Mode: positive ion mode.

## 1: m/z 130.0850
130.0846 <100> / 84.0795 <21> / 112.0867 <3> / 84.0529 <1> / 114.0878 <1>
C6H12NO2+; most likely C6H11NO2 as [M+H]+. No structure assigned. This scan alone may not settle the call. Confidence 0.91. Retention time: 0.3 min.
Peaks:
84.0795: C5H10N+
130.0846: C6H12NO2+ (precursor)
Ranked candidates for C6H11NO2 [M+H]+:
Pipecolic acid, O=C(O)C1CCCCN1, p=0.15
N-Methyl-L-proline, CN1CCCC1C(=O)O, p=0.05
cycloleucine, NC1(C(=O)O)CCCC1, p=0.04
other, p=0.76

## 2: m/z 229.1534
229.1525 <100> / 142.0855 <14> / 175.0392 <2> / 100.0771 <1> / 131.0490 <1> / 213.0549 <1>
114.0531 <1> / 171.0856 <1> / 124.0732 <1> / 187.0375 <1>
Ion formula probably C11H21N2O3+. Confidence 0.86. Retention time: 0.4 min.
Peaks:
114.0531: C5H8NO2+
142.0855: C7H12NO2+
229.1525: C11H21N2O3+ (precursor)

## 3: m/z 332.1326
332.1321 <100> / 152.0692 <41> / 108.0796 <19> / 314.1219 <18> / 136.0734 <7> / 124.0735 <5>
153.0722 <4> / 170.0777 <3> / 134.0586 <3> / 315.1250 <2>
Tentatively Pyridoxine + O-Hex, Cc1ncc(COC2OC(CO)C(O)C(O)C2O)c(CO)c1O or a related isomer (C14H21NO8, [M+H]+). Likely class: Pyridines and derivatives. Confidence 0.66. Retention time: 0.4 min.
Peaks:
108.0796: C7H10N+
134.0586: C8H8NO+
152.0692: C8H10NO2+
314.1219: C14H20NO7+
332.1321: C14H22NO8+ (precursor)
Ranked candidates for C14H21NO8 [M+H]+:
Pyridoxine + O-Hex, Cc1ncc(COC2OC(CO)C(O)C(O)C2O)c(CO)c1O, p=0.24
Cc1ncc(COCC2OC(O)C(O)C(O)C2O)c(CO)c1O, p=0.06
Cc1ncc(COC2(CO)OC(CO)C(O)C2O)c(CO)c1O, p=0.04
other, p=0.66

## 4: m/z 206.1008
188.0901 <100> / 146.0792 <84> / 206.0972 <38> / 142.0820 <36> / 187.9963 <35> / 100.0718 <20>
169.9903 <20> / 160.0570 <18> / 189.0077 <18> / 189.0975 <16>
C8H16NO5+; most likely C8H15NO5 as [M+H]+. No structure assigned. Confidence 0.90. Retention time: 0.4 min.
Peaks:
146.0792: C6H12NO3+
188.0901: C8H14NO4+

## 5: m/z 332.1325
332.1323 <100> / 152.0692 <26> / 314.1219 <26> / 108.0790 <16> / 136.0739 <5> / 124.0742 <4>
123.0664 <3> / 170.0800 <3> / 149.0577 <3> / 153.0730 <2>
Tentatively Pyridoxine + O-Hex, Cc1ncc(COC2OC(CO)C(O)C(O)C2O)c(CO)c1O or a related isomer (C14H21NO8, [M+H]+). Confidence 0.66. Retention time: 0.4 min.
Peaks:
108.0790: C7H10N+
123.0664: C7H9NO+•
124.0742: C7H10NO+
136.0739: C8H10NO+
149.0577: C9H9O2+
152.0692: C8H10NO2+
170.0800: C8H12NO3+
314.1219: C14H20NO7+
332.1323: C14H22NO8+ (precursor)
Ranked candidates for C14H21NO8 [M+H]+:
Pyridoxine + O-Hex, Cc1ncc(COC2OC(CO)C(O)C(O)C2O)c(CO)c1O, p=0.24
Cc1ncc(COCC2OC(O)C(O)C(O)C2O)c(CO)c1O, p=0.06
Cc1ncc(COC2(CO)OC(CO)C(O)C2O)c(CO)c1O, p=0.04
other, p=0.66

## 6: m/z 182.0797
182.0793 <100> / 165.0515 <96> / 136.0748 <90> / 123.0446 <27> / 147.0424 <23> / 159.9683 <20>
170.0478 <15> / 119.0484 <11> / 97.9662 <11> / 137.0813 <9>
Composition C9H12NO3+; not identified further. This scan alone may not settle the call. Retention time: 0.5 min.

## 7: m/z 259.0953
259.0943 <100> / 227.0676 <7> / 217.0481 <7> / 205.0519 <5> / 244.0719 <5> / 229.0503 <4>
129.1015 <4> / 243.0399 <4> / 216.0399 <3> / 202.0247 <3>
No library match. Formula: undetermined. Losses from the precursor: CH4O to 227.0676, C3H6 to 217.0481. Retention time: 0.5 min.

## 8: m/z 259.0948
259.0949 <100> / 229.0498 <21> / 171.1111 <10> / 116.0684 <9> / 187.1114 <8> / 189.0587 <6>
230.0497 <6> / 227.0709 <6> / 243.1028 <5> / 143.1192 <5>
Composition C15H15O4+; not identified further. Retention time: 0.5 min.

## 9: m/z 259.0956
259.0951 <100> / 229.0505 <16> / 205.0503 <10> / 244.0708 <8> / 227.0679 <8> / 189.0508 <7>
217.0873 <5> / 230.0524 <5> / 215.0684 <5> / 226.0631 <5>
C15H15O4+; most likely C15H14O4 as [M+H]+. No structure assigned. Retention time: 0.6 min.

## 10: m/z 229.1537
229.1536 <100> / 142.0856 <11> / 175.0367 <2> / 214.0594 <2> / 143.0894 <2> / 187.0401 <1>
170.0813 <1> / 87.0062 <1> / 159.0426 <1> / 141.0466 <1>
Ion formula probably C11H21N2O3+. This scan alone may not settle the call. Confidence 0.84. Retention time: 0.6 min.
Peaks:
87.0062: C3H3O3+
142.0856: C7H12NO2+
229.1536: C11H21N2O3+ (precursor)

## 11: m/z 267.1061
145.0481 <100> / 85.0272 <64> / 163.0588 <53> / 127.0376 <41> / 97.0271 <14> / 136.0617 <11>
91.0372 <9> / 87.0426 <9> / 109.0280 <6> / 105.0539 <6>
Ion formula probably C10H19O8+. Confidence 0.57. Retention time: 0.6 min.
Peaks:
85.0272: C4H5O2+
87.0426: C4H7O2+
91.0372: C3H7O3+
97.0271: C5H5O2+
105.0539: C4H9O3+
109.0280: C6H5O2+
127.0376: C6H7O3+
145.0481: C6H9O4+
163.0588: C6H11O5+

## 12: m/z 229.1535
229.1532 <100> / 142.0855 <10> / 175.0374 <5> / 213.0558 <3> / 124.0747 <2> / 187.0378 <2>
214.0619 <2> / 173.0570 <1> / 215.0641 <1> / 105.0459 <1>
Ion formula probably C11H21N2O3+. This scan alone may not settle the call. Retention time: 0.6 min.

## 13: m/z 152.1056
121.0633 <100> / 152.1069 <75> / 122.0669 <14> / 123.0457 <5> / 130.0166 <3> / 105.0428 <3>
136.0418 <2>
Composition C9H14NO+; not identified further. This scan alone may not settle the call. Confidence 0.98. Retention time: 0.6 min.
Peaks:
121.0633: C8H9O+
152.1069: C9H14NO+ (precursor)

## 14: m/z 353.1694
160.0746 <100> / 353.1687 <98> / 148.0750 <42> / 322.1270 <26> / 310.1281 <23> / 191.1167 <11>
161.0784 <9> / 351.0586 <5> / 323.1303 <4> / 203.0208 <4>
Tentatively CNCCc1c[nH]c2ccc(OC3OC(CO)C(O)C(O)C3O)cc12 or a related isomer (C17H24N2O6, [M+H]+). Likely class: Organooxygen compounds. Confidence 0.64. Retention time: 0.6 min.
Peaks:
148.0750: C9H10NO+
160.0746: C10H10NO+
191.1167: C11H15N2O+
310.1281: C15H20NO6+
322.1270: C16H20NO6+
353.1687: C17H25N2O6+ (precursor)
Ranked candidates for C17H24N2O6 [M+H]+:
CNCCc1c[nH]c2ccc(OC3OC(CO)C(O)C(O)C3O)cc12, p=0.64
CNCCc1c[nH]c2cc(OC3OC(CO)C(O)C(O)C3O)ccc12 (in silico), p=0.03
other, p=0.33

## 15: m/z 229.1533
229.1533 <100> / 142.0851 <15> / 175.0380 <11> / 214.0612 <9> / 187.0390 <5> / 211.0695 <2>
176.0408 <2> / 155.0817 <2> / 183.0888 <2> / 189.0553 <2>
Ion formula probably C11H21N2O3+. This scan alone may not settle the call. Retention time: 0.6 min.

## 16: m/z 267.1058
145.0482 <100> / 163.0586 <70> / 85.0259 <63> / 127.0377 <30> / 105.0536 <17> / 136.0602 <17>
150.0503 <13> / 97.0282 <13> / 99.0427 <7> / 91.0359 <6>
Ion formula probably C10H19O8+. Confidence 0.57. Retention time: 0.6 min.
Peaks:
97.0282: C5H5O2+
99.0427: C5H7O2+
105.0536: C4H9O3+
127.0377: C6H7O3+
145.0482: C6H9O4+
163.0586: C6H11O5+

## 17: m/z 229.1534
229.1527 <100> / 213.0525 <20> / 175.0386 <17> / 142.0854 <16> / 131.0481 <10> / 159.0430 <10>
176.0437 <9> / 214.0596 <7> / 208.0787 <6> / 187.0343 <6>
Ion formula probably C11H21N2O3+. This scan alone may not settle the call. Retention time: 0.6 min.

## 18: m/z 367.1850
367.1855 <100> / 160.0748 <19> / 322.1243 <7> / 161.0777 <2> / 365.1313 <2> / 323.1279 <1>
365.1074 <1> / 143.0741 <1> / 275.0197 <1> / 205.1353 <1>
Ion formula probably C18H27N2O6+. This scan alone may not settle the call. Confidence 0.81. Retention time: 0.7 min.
Peaks:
160.0748: C10H10NO+
322.1243: C16H20NO6+
367.1855: C18H27N2O6+ (precursor)
Ranked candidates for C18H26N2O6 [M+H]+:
CN(C)CCc1c[nH]c2ccc(OC3OC(CO)C(O)C(O)C3O)cc12, p=0.10
other, p=0.90

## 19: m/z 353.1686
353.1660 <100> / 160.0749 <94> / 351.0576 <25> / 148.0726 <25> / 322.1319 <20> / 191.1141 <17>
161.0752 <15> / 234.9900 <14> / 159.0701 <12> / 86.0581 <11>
Tentatively CNCCc1c[nH]c2ccc(OC3OC(CO)C(O)C(O)C3O)cc12 or a related isomer (C17H24N2O6, [M+H]+). This scan alone may not settle the call. Confidence 0.58. Retention time: 0.7 min.
Peaks:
160.0749: C10H10NO+
353.1660: C17H25N2O6+ (precursor)
Ranked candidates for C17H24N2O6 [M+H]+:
CNCCc1c[nH]c2ccc(OC3OC(CO)C(O)C(O)C3O)cc12, p=0.58
CNCCc1c[nH]c2cc(OC3OC(CO)C(O)C(O)C3O)ccc12 (in silico), p=0.03
other, p=0.39

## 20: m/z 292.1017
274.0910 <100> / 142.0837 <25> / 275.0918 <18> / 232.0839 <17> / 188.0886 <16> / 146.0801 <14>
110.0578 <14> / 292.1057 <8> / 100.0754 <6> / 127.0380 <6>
C11H18NO8+; most likely C11H17NO8 as [M+H]+. No structure assigned. This scan alone may not settle the call. Confidence 0.84. Retention time: 0.7 min.
Peaks:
100.0754: C5H10NO+
127.0380: C6H7O3+
146.0801: C6H12NO3+
274.0910: C11H16NO7+
Ranked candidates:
5-N-Acetyl-2-deoxy-2,3-didehydro-neuraminic acid, CC(=O)NC1C(O)C=C(C(=O)O)OC1C(O)C(O)CO as [M+H]+, p=0.38
N-acetylneuraminate, CC(=O)NC1C(O)CC(O)(C(=O)O)OC1C(O)C(O)CO as [M+H-H2O]+, p=0.11
N-acetyl-2,7-anhydro-alpha-neuraminic acid, CC(=O)NC1C(O)CC2(C(=O)O)OC(C(O)CO)C1O2 as [M+H]+, p=0.06
other, p=0.45

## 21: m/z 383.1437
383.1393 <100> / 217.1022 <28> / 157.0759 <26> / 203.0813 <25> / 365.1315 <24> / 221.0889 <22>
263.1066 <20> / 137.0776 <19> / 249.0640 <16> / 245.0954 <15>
C17H23N2O8+; most likely C17H22N2O8 as [M+H]+. No structure assigned. This scan alone may not settle the call. Confidence 0.81. Retention time: 0.7 min.
Peaks:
157.0759: C10H9N2+
203.0813: C11H11N2O2+
221.0889: C11H13N2O3+
245.0954: C6H17N2O8+
249.0640: C15H9N2O2+
365.1315: C17H21N2O7+
383.1393: C17H23N2O8+ (precursor)

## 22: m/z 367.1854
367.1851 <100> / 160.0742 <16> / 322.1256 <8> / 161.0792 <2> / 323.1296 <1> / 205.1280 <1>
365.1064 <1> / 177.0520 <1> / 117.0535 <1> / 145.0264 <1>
Tentatively CN(C)CCc1c[nH]c2ccc(OC3OC(CO)C(O)C(O)C3O)cc12 or a related isomer (C18H26N2O6, [M+H]+). Confidence 0.54. Retention time: 0.7 min.
Peaks:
160.0742: C10H10NO+
177.0520: C10H9O3+
322.1256: C16H20NO6+
367.1851: C18H27N2O6+ (precursor)
Ranked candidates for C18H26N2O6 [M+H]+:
CN(C)CCc1c[nH]c2ccc(OC3OC(CO)C(O)C(O)C3O)cc12, p=0.54
CN(C)CCc1c[nH]c2cc(OC3OC(CO)C(O)C(O)C3O)ccc12, p=0.18
other, p=0.28

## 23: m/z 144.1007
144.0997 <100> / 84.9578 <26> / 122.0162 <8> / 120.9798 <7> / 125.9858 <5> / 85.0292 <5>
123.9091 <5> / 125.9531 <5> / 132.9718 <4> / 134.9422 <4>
Ion formula probably C7H14NO2+. Retention time: 0.7 min.

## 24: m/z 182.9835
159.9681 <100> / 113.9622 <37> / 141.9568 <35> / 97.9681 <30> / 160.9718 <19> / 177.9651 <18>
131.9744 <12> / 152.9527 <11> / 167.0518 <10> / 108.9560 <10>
Likely inorganic or metal-containing ion. Confidence 0.80. Retention time: 0.7 min.

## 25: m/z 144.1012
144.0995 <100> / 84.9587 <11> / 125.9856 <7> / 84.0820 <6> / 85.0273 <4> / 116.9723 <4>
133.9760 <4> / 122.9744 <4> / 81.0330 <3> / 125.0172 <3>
Ion formula probably C7H14NO2+. Retention time: 0.8 min.

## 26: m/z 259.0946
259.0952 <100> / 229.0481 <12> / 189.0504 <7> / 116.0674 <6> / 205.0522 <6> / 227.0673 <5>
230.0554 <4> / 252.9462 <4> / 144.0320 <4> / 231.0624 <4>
Ion formula probably C15H15O4+. Retention time: 0.8 min.

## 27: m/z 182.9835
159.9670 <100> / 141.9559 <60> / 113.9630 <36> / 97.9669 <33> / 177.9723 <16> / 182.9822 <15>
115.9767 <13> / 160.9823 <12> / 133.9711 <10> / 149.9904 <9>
Likely inorganic or metal-containing ion. Confidence 0.80. Retention time: 0.8 min.

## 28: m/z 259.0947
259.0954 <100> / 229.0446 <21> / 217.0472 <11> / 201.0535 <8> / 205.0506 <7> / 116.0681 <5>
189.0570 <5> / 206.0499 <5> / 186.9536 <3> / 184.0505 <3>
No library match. Formula: undetermined. Losses from the precursor: C3H6 to 217.0472. Retention time: 0.8 min.

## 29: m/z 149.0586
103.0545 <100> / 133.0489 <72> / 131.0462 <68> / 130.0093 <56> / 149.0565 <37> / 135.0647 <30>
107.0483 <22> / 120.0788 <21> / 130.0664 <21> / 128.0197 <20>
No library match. Formula: undetermined. Losses from the precursor: C2H2O to 107.0483. Small ions: 103.0545 C8H7+. Retention time: 0.8 min.

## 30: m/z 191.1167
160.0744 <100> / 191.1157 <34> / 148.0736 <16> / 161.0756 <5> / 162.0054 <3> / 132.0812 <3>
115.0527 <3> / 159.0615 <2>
C11H15N2O+; most likely C11H14N2O as [M+H]+. No structure assigned. This scan alone may not settle the call. Confidence 0.93. Retention time: 0.8 min.
Peaks:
148.0736: C9H10NO+
160.0744: C10H10NO+
191.1157: C11H15N2O+ (precursor)
Ranked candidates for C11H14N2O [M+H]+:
N-Methylserotonin, CNCCc1c[nH]c2ccc(O)cc12, p=0.22
Norpsilocin, CNCCc1c[nH]c2cccc(O)c12, p=0.06
alline, CN1CCC2(O)c3ccccc3NC12, p=0.04
other, p=0.68

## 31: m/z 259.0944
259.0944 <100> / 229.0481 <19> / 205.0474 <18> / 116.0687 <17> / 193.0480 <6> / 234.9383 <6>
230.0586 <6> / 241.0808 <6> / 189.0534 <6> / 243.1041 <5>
C15H15O4+; most likely C15H14O4 as [M+H]+. No structure assigned. Retention time: 0.8 min.

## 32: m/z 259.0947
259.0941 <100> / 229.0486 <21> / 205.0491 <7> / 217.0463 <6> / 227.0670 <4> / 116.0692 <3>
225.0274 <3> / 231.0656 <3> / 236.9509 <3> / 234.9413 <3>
C15H15O4+; most likely C15H14O4 as [M+H]+. No structure assigned. Retention time: 0.9 min.

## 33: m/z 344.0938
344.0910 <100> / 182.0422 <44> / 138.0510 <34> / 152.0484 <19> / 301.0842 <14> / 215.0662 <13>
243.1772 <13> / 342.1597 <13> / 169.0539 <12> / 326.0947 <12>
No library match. Formula: undetermined. Losses from the precursor: C6H10O5 to 182.0422. Retention time: 0.9 min.

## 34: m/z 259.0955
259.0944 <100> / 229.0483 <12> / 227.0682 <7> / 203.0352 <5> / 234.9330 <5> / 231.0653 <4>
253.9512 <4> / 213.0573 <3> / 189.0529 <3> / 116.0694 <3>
Composition C15H15O4+; not identified further. Retention time: 0.9 min.

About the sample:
Organism: Citrus sinensis
Acquired on: maXis 4G
Preparation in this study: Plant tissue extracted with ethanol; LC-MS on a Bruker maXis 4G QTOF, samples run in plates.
Sample: hlb disease rating: 3.5; material: Roots; genotype: rootstock: Cleopatra Mandarin; strain: Temple
Data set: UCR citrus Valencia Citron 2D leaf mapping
